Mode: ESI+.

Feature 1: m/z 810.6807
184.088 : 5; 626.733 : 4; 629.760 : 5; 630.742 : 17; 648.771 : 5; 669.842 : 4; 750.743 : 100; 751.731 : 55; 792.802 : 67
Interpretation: Composition C48H92NO8+; not identified further. This scan alone may not settle the call. Much of the strong signal is not assigned to this ion. Retention time: 1411 s.

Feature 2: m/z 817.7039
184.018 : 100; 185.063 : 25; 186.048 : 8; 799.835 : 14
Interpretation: Tentative composition C47H96N2O6P+. What was isolated is the M+2 isotope of that ion. Retention time: 1416 s.

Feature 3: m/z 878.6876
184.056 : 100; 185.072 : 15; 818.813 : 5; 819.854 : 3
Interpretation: Tentative composition C52H95NO7P+. What was isolated is the M+2 isotope of that ion. Retention time: 1387 s.

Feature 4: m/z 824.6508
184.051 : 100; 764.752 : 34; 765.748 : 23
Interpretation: Tentatively the lipid PC O-40:4 (C48H90NO7P, [M+H]+). This scan alone may not settle the call. Retention time: 1386 s.

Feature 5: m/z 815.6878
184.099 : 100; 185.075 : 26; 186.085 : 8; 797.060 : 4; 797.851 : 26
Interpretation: Tentatively the lipid SM 42:2;O2 (C47H93N2O6P, [M+H]+). What was isolated is the M+2 isotope of that ion. Retention time: 1406 s.

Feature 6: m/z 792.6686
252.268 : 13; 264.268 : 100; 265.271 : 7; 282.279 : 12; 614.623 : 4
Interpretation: Likely the lipid HexCer 42:2;O2 (C48H91NO8, [M+H-H2O]+). Retention time: 1411 s.
Peaks:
252.268: C17H34N+
264.268: C18H34N+
282.279: C18H36NO+
614.623: C42H80NO+

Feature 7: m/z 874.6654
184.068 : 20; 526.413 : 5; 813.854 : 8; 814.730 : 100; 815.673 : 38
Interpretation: Tentative composition C52H93NO7P+. This scan alone may not settle the call. Much of the strong signal is not assigned to this ion. Retention time: 1376 s.

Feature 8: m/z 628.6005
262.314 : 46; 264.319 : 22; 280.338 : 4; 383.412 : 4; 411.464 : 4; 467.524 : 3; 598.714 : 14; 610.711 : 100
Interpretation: Composition C42H78NO2+; not identified further. This scan alone may not settle the call. Much of the strong signal is not assigned to this ion. Retention time: 1421 s.

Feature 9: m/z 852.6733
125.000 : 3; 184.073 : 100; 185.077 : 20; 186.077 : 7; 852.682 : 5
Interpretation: Likely the lipid PC O-42:5 (C50H92NO7P, [M+H]+). What was isolated is the M+2 isotope of that ion. Retention time: 1378 s.

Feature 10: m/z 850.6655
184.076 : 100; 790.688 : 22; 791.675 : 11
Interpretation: Tentatively the lipid PC 42:3 (C50H94NO8P, [M+H-H2O]+). This scan alone may not settle the call. Retention time: 1384 s.
Peaks:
184.076: C12H10NO+

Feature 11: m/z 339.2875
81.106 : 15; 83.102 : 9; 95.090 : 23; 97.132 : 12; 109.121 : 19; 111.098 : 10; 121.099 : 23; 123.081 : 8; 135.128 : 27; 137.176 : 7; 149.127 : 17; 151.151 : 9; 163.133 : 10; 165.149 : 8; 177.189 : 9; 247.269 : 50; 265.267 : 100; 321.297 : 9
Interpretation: Tentative composition C21H39O3+. This scan alone may not settle the call. Much of the strong signal is not assigned to this ion. Retention time: 1402 s.

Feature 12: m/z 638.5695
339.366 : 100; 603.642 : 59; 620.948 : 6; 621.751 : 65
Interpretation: Tentative composition C39H76NO5+. This scan alone may not settle the call. Much of the strong signal is not assigned to this ion. Retention time: 1404 s.

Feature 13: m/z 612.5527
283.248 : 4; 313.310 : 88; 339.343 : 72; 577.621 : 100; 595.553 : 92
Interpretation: Composition C37H74NO5+; not identified further. Class: Glycerolipids. This scan alone may not settle the call. Retention time: 1400 s.
Peaks:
313.310: C20H41O2+

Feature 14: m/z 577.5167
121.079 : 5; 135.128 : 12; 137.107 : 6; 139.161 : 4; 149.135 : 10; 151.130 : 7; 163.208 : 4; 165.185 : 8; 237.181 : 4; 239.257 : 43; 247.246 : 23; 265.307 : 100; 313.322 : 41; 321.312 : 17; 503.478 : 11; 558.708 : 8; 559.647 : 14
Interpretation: Composition C37H69O4+; not identified further. This scan alone may not settle the call. Retention time: 1407 s.

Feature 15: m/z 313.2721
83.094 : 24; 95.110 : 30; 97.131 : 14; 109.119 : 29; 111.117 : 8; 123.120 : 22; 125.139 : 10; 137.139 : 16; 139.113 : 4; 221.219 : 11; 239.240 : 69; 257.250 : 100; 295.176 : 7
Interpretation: Composition C19H37O3+; not identified further. This scan alone may not settle the call. Much of the strong signal is not assigned to this ion. Retention time: 1401 s.

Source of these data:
Instrument: LTQ Velos ETD
Run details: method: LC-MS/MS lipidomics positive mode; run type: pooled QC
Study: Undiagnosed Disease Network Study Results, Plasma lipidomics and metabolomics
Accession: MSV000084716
